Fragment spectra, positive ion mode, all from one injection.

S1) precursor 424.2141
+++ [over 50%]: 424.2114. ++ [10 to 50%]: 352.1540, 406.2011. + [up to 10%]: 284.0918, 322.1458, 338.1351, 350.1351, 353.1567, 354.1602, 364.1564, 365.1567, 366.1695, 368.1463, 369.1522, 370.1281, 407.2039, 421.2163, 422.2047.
Mass differences fit H2O to 406.2011. C25H30NO5+; most likely C25H29NO5 as [M+H]+. No structure assigned. Estimated probability 0.82. Eluted at 9.1 min.

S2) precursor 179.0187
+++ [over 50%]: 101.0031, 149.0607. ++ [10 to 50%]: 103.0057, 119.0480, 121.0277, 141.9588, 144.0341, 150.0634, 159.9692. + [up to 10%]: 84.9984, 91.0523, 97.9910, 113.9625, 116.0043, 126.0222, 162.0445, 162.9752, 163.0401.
Composition C4H12NaO2S2+; not identified further. A better scan would help confirm this. Much of the strong signal is not assigned to this ion. Eluted at 9.1 min.

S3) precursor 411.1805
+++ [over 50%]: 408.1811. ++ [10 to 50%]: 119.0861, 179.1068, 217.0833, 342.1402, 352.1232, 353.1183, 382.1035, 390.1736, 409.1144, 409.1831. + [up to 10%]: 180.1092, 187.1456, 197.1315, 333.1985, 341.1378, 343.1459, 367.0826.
Tentative composition C22H28NaO6+. Much of the strong signal is not assigned to this ion. Eluted at 9.2 min.

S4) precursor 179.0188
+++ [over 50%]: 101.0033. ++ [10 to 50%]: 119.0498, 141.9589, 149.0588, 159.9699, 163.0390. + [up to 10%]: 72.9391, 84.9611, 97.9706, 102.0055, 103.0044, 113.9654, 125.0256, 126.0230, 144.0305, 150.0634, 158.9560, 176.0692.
Tentative composition C4H12NaO2S2+. A better scan would help confirm this. Estimated probability 0.82. Eluted at 9.3 min.

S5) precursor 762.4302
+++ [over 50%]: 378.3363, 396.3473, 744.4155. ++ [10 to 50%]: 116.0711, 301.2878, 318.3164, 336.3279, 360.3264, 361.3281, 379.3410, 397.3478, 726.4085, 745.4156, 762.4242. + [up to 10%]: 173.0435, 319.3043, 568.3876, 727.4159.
Mass differences fit H2O to 744.4155, 2 H2O to 726.4085. Fragments with one fitting formula: 116.0711 C5H10NO2+. Eluted at 9.3 min.

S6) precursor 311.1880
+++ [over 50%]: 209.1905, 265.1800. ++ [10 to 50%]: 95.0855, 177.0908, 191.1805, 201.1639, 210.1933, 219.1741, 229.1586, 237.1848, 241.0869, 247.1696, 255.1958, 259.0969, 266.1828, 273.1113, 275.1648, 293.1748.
Mass differences fit 2 H2O to 275.1648. Tentatively CCCCCCCCCCC(C(=O)O)C1(C(=O)O)CCC(=O)O1 or a related isomer (C17H28O6, [M+H-H2O]+). Estimated probability 0.65. Eluted at 9.4 min.
Chance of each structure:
CCCCCCCCCCC(C(=O)O)C1(C(=O)O)CCC(=O)O1 as [M+H-H2O]+: 0.33
5-(2,5-dioxofuran-3-yl)-4-methyldodecanoic acid, CCCCCCCC(C1=CC(=O)OC1=O)C(C)CCC(=O)O as [M+H]+: 0.04
something else: 0.63

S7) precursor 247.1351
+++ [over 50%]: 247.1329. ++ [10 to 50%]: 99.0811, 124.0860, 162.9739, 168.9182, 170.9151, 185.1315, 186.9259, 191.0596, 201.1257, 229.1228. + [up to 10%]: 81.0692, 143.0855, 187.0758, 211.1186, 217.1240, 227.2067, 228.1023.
Mass differences fit H2O to 229.1228, CH2O to 217.1240. Tentative composition C15H19O3+. Eluted at 9.5 min.

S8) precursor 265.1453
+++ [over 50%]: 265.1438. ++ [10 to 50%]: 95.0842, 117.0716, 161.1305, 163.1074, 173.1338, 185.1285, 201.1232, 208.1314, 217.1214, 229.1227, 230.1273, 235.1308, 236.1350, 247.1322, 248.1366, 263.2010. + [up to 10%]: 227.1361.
Mass differences fit 2 H2O to 229.1227. C15H21O4+; most likely C15H20O4 as [M+H]+. No structure assigned. Eluted at 9.5 min.

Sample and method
Mass spectrometer: Maxis II HD Bruker q-TOF
Material: NIH natural products library plate 15
Method: filtering window 8 Da
Study: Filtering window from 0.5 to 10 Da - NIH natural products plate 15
